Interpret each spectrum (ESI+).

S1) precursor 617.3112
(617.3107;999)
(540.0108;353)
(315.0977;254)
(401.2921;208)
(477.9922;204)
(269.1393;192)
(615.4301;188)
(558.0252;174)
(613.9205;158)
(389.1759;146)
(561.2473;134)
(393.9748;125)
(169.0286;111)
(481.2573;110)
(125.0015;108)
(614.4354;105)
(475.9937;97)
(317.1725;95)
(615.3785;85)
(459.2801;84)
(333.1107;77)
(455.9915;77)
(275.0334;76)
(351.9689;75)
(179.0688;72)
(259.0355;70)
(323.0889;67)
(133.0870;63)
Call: Tentative composition C28H51NaO11P+. Eluted at 8.4 min.

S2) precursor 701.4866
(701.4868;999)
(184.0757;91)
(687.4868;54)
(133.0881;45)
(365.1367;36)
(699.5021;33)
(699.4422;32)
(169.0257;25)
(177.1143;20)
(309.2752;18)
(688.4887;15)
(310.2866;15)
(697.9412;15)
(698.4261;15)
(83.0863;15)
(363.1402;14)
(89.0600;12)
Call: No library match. No confident formula. Small ions: 89.0600 C4H9O2+, 83.0863 C6H11+. Eluted at 8.5 min.

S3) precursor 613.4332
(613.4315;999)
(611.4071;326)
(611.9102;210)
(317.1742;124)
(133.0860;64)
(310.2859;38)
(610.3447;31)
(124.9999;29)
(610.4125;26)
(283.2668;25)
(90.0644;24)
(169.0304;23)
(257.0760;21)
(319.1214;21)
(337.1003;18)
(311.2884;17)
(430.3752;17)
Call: Composition C32H62NaO9+; not identified further. This ion alone may not settle the call. Eluted at 8.6 min.

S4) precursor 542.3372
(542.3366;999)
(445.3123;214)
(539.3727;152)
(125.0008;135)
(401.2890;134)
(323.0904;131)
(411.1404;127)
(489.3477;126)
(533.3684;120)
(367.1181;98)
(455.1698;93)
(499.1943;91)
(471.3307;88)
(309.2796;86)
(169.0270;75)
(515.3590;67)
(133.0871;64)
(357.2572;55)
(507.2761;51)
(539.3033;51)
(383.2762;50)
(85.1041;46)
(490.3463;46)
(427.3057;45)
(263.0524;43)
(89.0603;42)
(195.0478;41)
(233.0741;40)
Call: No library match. No confident formula. Small ions: 89.0603 C4H9O2+. Possible markers: 89.0603 (polyethylene glycol unit). Eluted at 8.6 min.

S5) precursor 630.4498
(117.0919;999) <C6H13O2+>
(621.4232;690)
(175.1349;673) <C9H19O3+>
(627.4407;673)
(233.1773;619)
(389.2515;464)
(447.2981;376)
(313.2026;337)
(325.2038;326) <C18H29O5+>
(577.3962;312)
(563.3790;307)
(505.3359;281)
(533.3704;258)
(603.4189;227)
(85.1021;216) <C6H13+>
(169.0275;214)
(489.3461;212)
(115.0762;210) <C6H11O2+>
(89.0604;208)
(411.1414;206)
(331.2036;202)
(445.3192;194)
(125.0011;193)
(628.4590;185)
(622.4277;183)
(626.8095;177)
(627.2946;176)
(387.2464;174)
Call: Tentative composition C32H65NNaO9+. This ion alone may not settle the call. (p = 0.70). Eluted at 8.6 min.

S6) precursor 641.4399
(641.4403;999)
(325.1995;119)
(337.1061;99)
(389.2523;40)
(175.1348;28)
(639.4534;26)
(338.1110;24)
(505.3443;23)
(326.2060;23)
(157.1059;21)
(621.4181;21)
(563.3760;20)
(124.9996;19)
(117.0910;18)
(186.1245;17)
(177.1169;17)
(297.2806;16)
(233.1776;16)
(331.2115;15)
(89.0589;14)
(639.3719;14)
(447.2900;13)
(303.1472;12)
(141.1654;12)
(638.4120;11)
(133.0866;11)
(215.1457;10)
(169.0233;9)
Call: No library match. No confident formula. Small ions: 141.1654 C10H21+, 89.0589 C4H9O2+. Eluted at 8.6 min.

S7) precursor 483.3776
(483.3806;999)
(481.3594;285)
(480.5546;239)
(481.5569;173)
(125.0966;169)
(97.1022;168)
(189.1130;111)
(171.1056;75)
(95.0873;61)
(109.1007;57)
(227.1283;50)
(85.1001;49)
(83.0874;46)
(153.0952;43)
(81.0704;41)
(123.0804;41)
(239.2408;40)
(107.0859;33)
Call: Tentative composition C30H52NaO3+. A better scan would help confirm this. Eluted at 8.6 min.

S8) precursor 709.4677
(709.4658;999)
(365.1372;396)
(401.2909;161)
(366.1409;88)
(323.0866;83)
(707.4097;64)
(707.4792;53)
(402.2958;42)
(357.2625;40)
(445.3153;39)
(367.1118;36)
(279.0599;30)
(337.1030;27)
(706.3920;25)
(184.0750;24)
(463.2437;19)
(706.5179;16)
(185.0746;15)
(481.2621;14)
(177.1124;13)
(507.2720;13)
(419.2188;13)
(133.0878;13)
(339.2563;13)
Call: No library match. Formula candidates: C43H65O8+ (75% of fragment height). Eluted at 8.7 min.

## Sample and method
Source: Homo sapiens
Instrument: maXis
Preparation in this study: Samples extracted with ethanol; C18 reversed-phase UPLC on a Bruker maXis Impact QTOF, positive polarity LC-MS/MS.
Material: oral cavity swab
Clinical group: healthy late preterm infant
Method: C18 RP-UPLC maXis Impact positive mode
